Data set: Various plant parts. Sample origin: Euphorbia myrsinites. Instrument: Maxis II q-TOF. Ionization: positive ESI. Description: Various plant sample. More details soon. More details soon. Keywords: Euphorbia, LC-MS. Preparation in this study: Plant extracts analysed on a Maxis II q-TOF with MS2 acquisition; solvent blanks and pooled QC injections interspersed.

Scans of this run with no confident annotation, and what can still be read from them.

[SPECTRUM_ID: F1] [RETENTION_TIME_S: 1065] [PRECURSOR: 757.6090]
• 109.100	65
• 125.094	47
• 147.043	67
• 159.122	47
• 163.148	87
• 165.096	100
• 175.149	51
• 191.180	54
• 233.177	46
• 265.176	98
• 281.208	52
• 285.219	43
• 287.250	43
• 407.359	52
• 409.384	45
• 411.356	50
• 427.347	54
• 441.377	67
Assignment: Tentative composition C46H81N2O6+. This ion alone may not settle the call.

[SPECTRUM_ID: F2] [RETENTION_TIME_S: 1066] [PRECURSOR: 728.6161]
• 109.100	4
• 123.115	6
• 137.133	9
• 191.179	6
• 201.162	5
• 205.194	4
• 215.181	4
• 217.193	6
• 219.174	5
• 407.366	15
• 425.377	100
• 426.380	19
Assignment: Tentative composition C46H82NO5+. Confidence 0.80.
Peaks: m/z 425.377 C30H49O+; m/z 407.366 C30H47+; m/z 219.174 C15H23O+; m/z 217.193 C16H25+; m/z 205.194 C15H25+; m/z 191.179 C14H23+; m/z 137.133 C10H17+; m/z 109.100 C8H13+

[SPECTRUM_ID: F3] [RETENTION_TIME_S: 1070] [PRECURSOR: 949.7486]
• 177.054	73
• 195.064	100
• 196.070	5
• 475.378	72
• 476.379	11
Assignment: Likely formula C30H50O4 ([2M+H]+, ion C60H101O8+). This ion alone may not settle the call. Confidence 0.77.
Peaks: m/z 475.378 C30H51O4+; m/z 195.064 C10H11O4+; m/z 177.054 C10H9O3+

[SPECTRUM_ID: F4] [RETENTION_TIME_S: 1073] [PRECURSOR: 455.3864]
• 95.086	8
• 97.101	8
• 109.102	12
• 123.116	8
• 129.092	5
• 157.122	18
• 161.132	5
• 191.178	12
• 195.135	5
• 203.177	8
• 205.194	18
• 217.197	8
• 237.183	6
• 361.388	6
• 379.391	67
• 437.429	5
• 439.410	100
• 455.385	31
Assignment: Tentative composition C31H51O2+. This scan alone may not settle the call.

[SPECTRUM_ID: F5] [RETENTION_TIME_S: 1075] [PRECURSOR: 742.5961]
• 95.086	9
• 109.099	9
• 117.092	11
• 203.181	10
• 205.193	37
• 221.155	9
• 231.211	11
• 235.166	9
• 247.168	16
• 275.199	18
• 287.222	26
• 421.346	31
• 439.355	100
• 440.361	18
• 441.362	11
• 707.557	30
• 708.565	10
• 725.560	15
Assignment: Tentative composition C46H80NO6+. Confidence 0.79.
Peaks: m/z 708.565 C46H76O5+•; m/z 707.557 C46H75O5+ (H2O + NH3 lost); m/z 439.355 C30H47O2+; m/z 421.346 C30H45O+; m/z 287.222 C16H31O4+; m/z 275.199 C18H27O2+; m/z 247.168 C16H23O2+; m/z 231.211 C17H27+; m/z 205.193 C15H25+; m/z 95.086 C7H11+

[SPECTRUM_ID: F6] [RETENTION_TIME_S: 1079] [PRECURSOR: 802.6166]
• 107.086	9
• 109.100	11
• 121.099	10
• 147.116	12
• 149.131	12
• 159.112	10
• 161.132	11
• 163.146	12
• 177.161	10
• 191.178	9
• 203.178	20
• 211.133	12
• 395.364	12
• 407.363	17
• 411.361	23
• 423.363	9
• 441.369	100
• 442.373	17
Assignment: Tentative composition C48H84NO8+. Confidence 0.72.
Peaks: m/z 441.369 C30H49O2+; m/z 411.361 C29H47O+; m/z 395.364 C29H47+; m/z 211.133 C12H19O3+; m/z 203.178 C15H23+; m/z 191.178 C14H23+; m/z 147.116 C11H15+; m/z 109.100 C8H13+; m/z 107.086 C8H11+

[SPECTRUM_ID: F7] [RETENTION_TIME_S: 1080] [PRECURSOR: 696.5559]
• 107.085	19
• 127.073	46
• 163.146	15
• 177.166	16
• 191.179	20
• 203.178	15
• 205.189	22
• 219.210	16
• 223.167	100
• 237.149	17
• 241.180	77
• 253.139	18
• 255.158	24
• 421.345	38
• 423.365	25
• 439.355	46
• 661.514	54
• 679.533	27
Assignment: Tentative composition C44H74NO5+. Confidence 0.84.
Peaks: m/z 661.514 C44H69O4+ (H2O + NH3 lost); m/z 439.355 C30H47O2+; m/z 421.345 C30H45O+; m/z 255.158 C14H23O4+; m/z 241.180 C17H23N+•; m/z 237.149 C17H19N+•; m/z 219.210 C16H27+; m/z 203.178 C15H23+; m/z 191.179 C14H23+; m/z 107.085 C8H11+

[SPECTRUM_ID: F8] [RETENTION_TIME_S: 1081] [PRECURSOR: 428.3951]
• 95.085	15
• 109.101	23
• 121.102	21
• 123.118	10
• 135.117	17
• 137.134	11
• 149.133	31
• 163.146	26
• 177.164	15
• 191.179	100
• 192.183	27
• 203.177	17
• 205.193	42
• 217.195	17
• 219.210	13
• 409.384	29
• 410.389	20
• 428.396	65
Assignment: Ion formula C30H51O+; adduct and structure open. What was isolated is the M+1 isotope of that ion. Confidence 0.94.

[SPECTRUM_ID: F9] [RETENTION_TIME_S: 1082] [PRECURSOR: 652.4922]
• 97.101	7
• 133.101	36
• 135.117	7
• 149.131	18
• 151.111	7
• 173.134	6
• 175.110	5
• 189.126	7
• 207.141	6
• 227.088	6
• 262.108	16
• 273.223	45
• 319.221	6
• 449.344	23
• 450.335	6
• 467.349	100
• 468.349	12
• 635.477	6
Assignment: Tentative composition C41H66NO5+. Confidence 0.81.
Peaks: m/z 467.349 C31H47O3+; m/z 450.335 C30H44NO2+; m/z 262.108 C14H16NO4+; m/z 189.126 C13H17O+; m/z 175.110 C12H15O+; m/z 151.111 C10H15O+; m/z 135.117 C10H15+; m/z 97.101 C7H13+

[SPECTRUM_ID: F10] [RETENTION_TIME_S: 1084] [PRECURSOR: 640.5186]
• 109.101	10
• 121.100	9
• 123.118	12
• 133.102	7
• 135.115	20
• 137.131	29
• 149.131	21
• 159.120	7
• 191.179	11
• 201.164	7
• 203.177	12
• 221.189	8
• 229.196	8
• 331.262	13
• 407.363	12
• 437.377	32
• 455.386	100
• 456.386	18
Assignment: Fragments with one fitting formula: 137.131 C10H17+, 109.101 C8H13+.

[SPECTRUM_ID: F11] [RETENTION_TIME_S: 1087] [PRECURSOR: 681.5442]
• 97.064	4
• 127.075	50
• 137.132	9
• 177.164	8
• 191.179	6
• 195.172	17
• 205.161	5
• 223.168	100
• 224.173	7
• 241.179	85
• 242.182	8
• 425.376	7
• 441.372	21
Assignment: Tentative composition C44H73O5+. Confidence 0.57.
Peaks: m/z 441.372 C30H49O2+; m/z 425.376 C30H49O+; m/z 241.179 C14H25O3+; m/z 223.168 C14H23O2+; m/z 191.179 C14H23+; m/z 177.164 C13H21+; m/z 137.132 C10H17+; m/z 127.075 C7H11O2+; m/z 97.064 C6H9O+

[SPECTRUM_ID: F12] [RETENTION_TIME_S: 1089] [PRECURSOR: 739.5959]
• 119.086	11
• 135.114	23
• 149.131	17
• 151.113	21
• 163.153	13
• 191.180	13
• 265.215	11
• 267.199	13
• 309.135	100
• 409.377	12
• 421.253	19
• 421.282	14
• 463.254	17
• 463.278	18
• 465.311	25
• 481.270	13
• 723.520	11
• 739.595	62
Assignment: Tentative composition C46H79N2O5+. This ion alone may not settle the call.

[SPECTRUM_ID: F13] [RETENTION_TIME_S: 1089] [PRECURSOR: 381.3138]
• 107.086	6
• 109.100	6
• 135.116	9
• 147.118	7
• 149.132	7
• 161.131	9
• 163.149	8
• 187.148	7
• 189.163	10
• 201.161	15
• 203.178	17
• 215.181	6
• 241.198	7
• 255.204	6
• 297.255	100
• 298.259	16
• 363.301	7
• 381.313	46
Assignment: Tentative composition C27H41O+. Confidence 0.68.
Peaks: m/z 381.313 precursor; m/z 363.301 C27H39+ (H2O lost); m/z 297.255 C22H33+ (C5H8O lost); m/z 203.178 C15H23+; m/z 189.163 C14H21+; m/z 187.148 C14H19+; m/z 135.116 C10H15+; m/z 109.100 C8H13+

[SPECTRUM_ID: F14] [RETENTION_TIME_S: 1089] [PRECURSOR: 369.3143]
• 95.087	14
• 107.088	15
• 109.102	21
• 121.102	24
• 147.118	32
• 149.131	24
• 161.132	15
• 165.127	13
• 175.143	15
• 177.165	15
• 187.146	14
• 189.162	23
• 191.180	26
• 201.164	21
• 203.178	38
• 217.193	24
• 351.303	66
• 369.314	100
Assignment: Precursor loses H2O to 351.303. Fragments with one fitting formula: 165.127 C11H17O+.

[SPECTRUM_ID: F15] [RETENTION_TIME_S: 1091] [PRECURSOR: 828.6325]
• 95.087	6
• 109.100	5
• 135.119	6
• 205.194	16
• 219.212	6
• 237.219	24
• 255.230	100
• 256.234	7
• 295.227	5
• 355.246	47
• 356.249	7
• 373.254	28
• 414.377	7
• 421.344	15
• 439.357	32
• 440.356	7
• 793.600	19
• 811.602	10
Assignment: Precursor loses NH3 to 811.602. Fragments with one fitting formula: 109.100 C8H13+.

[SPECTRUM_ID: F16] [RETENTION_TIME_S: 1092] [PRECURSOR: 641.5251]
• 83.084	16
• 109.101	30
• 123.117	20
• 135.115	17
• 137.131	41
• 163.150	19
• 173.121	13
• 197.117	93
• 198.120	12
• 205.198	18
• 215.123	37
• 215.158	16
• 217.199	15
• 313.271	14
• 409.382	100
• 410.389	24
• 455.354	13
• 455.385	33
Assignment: Fragments with one fitting formula: 137.131 C10H17+, 109.101 C8H13+.

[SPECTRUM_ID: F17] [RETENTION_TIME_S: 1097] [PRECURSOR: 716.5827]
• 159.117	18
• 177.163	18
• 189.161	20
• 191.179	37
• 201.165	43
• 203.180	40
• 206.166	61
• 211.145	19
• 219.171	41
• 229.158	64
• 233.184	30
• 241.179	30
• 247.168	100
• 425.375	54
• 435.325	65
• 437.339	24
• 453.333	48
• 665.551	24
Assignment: No annotation.

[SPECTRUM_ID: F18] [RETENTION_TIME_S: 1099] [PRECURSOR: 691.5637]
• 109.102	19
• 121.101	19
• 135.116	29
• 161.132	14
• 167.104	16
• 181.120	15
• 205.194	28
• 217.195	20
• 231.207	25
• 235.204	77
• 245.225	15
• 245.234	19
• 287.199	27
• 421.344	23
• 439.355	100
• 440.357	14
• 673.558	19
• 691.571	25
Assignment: Fragments with one fitting formula: 135.116 C10H15+.

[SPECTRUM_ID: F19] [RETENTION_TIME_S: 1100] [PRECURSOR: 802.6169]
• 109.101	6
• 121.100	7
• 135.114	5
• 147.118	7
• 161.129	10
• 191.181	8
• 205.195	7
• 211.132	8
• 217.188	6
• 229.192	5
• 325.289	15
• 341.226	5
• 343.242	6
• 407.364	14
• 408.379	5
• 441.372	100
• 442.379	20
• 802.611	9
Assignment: Tentative composition C48H84NO8+. Confidence 0.72.
Peaks: m/z 802.611 precursor; m/z 442.379 C30H50O2+•; m/z 441.372 C30H49O2+; m/z 408.379 C26H50NO2+; m/z 407.364 C30H47+; m/z 343.242 C26H31+; m/z 341.226 C26H29+; m/z 325.289 C24H37+; m/z 211.132 C12H19O3+; m/z 205.195 C15H25+; m/z 109.101 C8H13+

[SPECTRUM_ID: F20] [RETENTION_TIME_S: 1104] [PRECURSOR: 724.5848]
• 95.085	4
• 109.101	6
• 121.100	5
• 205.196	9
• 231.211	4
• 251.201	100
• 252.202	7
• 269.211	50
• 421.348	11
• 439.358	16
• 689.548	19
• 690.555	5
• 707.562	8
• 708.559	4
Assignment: Precursor loses H2O + NH3 to 689.548. Fragments with one fitting formula: 109.101 C8H13+.

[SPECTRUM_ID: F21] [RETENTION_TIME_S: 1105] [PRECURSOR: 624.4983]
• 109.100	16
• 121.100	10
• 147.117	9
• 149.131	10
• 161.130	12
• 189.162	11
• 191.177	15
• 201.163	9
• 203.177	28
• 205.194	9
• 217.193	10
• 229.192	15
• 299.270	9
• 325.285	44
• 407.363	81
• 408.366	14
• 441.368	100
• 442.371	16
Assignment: Likely formula C40H62O4 ([M+NH4]+, ion C40H66NO4+). Confidence 0.86.
Peaks: m/z 441.368 C30H49O2+; m/z 407.363 C30H47+; m/z 205.194 C15H25+; m/z 203.177 C15H23+; m/z 201.163 C15H21+; m/z 189.162 C14H21+; m/z 147.117 C11H15+; m/z 109.100 C8H13+

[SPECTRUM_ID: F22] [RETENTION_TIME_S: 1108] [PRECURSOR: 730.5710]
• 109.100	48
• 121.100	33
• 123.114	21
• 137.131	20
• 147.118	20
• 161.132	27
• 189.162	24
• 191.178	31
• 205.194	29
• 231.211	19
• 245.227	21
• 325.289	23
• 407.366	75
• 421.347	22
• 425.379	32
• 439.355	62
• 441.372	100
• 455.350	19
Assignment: Fragments with one fitting formula: 137.131 C10H17+, 109.100 C8H13+.

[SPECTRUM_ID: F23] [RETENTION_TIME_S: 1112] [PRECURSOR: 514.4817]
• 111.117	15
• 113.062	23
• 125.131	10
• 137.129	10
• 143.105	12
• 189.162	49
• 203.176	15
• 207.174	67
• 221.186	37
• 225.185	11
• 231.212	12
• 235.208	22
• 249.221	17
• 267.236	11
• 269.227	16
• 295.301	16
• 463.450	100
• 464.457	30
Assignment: Tentative composition C31H64NO4+.

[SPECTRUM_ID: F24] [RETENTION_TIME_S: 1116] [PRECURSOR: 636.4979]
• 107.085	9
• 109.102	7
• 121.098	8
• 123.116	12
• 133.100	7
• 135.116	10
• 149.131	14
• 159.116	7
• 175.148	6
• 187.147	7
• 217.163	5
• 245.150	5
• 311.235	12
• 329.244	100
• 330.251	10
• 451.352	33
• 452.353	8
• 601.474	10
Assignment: Tentative composition C41H66NO4+. Confidence 0.63.
Peaks: m/z 329.244 C22H33O2+; m/z 311.235 C22H31O+; m/z 187.147 C14H19+; m/z 175.148 C13H19+; m/z 159.116 C12H15+; m/z 135.116 C10H15+; m/z 123.116 C9H15+; m/z 109.102 C8H13+; m/z 107.085 C8H11+

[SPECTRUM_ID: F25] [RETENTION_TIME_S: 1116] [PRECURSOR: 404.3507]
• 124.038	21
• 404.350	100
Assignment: Tentative composition C26H46NO2+. Confidence 0.72.
Possible structures for C26H45NO2 [M+H]+ (probability): 2-octyldodecyl pyridine-3-carboxylate, CCCCCCCCCCC(CCCCCCCC)COC(=O)c1cccnc1 (9%); 3,7,11,15-tetramethylhexadecyl pyridine-3-carboxylate, CC(C)CCCC(C)CCCC(C)CCCC(C)CCOC(=O)c1cccnc1 (5%); something else (86%)
Peaks: m/z 404.350 precursor; m/z 124.038 C6H6NO2+
